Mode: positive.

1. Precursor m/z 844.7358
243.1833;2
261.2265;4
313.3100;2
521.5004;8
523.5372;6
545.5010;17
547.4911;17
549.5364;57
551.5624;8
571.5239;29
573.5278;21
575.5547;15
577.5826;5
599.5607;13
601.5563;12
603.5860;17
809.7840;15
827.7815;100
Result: Composition C53H98NO6+; not identified further. This scan alone may not settle the call. Observed at 27.0 min.

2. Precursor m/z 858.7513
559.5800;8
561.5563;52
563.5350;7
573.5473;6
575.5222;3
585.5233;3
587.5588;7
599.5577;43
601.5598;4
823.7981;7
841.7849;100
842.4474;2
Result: Tentative composition C54H100NO6+. Much of the strong signal is not assigned to this ion. Observed at 27.1 min.

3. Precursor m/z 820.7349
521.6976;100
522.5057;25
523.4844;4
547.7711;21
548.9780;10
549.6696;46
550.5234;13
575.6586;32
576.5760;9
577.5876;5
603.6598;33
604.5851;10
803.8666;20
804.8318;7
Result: Composition C51H98NO6+; not identified further. This scan alone may not settle the call. Observed at 27.2 min.

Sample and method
Mass spectrometer: LTQ Velos ETD
Run type: pooled QC
Method: LC-MS/MS lipidomics positive mode
Project: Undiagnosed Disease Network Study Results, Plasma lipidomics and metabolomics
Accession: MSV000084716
